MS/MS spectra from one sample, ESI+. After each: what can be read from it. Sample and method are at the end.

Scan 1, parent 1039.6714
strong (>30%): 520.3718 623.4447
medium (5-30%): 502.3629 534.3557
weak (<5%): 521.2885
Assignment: Ion formula probably C52H101N2O14P2+. A better scan would help confirm this. Much of the strong signal is not assigned to this ion. Retention time: 412 s.

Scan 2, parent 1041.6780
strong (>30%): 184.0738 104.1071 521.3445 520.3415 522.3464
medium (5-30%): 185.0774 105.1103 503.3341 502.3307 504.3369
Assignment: Ion formula probably C52H101N2O14P2+. The selected precursor is its M+2 isotope peak. Confidence 0.79. Retention time: 413 s.

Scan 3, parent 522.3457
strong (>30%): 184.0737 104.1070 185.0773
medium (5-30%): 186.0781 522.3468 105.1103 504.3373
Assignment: Neutral losses: H2O to 504.3373. Fragments with one fitting formula: 104.1070 C5H14NO+. Commonly read as 104.1070 (choline), though other structures fit. No confident formula. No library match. Retention time: 419 s.

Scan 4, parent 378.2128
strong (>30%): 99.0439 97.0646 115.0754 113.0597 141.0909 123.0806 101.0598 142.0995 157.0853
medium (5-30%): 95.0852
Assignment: Ion formula probably C17H32NO8+. A better scan would help confirm this. Confidence 0.73. Retention time: 420 s.
Peak formulas, by exact mass: 157.0853 C8H13O3+ | 141.0909 C8H13O2+ | 123.0806 C8H11O+ | 115.0754 C6H11O2+ | 113.0597 C6H9O2+ | 101.0598 C5H9O2+ | 99.0439 C5H7O2+ | 97.0646 C6H9O+ | 95.0852 C7H11+

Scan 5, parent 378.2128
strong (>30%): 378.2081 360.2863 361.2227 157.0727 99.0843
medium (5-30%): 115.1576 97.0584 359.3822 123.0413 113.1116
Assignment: Ion formula probably C17H32NO8+. A better scan would help confirm this. Retention time: 420 s.

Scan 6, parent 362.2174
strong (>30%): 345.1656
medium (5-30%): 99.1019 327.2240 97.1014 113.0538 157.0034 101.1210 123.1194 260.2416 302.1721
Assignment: The ion is C17H32NO7+. A better scan would help confirm this. Retention time: 424 s.

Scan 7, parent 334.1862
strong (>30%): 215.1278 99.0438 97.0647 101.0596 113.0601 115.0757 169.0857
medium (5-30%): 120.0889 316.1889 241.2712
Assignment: Ion C15H28NO7+, likely [M+NH4]+ of C15H24O7; structure open. A better scan would help confirm this. Confidence 0.74. Retention time: 424 s.
Peak formulas, by exact mass: 215.1278 C11H19O4+ | 169.0857 C9H13O3+ | 115.0757 C6H11O2+ | 113.0601 C6H9O2+ | 101.0596 C5H9O2+ | 99.0438 C5H7O2+ | 97.0647 C6H9O+

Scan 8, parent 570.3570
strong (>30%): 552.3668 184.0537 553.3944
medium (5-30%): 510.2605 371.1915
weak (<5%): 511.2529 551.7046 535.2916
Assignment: Ion formula probably C30H53NO7P+. A better scan would help confirm this. Much of the strong signal is not assigned to this ion. Retention time: 428 s.

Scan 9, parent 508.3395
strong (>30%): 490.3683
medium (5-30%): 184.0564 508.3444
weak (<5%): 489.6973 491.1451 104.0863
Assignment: Ion formula probably C25H51NO7P+. A better scan would help confirm this. Much of the strong signal is not assigned to this ion. Retention time: 430 s.

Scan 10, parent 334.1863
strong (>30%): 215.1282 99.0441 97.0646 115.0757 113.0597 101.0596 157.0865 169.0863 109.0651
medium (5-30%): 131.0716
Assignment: Ion C15H28NO7+, likely [M+NH4]+ of C15H24O7; structure open. A better scan would help confirm this. Confidence 0.74. Retention time: 436 s.
Peak formulas, by exact mass: 215.1282 C11H19O4+ | 169.0863 C9H13O3+ | 157.0865 C8H13O3+ | 115.0757 C6H11O2+ | 113.0597 C6H9O2+ | 109.0651 C7H9O+ | 101.0596 C5H9O2+ | 99.0441 C5H7O2+ | 97.0646 C6H9O+

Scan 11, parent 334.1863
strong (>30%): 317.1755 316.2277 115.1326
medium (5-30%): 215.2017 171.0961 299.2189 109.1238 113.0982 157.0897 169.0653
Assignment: The ion is C15H28NO7+. A better scan would help confirm this. Retention time: 436 s.

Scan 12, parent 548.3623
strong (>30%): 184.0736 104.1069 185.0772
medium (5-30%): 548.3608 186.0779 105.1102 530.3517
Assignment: A weak lead: LPC 20:3, C28H52NO7P, [M+H]+. The selected precursor is its M+2 isotope peak. Confidence 0.62. Retention time: 437 s.

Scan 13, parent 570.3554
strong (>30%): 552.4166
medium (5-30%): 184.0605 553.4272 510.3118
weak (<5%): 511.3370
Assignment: The ion is C30H53NO7P+. A better scan would help confirm this. Much of the strong signal is not assigned to this ion. Retention time: 439 s.

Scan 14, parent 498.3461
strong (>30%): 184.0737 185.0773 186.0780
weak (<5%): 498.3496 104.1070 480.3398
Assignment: Ion formula probably C24H51NO7P+. Class: Glycerophospholipids. The selected precursor is its M+2 isotope peak. Confidence 0.89. Retention time: 439 s.

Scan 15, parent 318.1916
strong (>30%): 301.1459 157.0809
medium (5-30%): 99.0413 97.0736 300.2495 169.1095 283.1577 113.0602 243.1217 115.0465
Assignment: The ion is C15H28NO6+. A better scan would help confirm this. Much of the strong signal is not assigned to this ion. Retention time: 443 s.

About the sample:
Organism: Homo sapiens
Acquired on: LTQ Velos ETD
Run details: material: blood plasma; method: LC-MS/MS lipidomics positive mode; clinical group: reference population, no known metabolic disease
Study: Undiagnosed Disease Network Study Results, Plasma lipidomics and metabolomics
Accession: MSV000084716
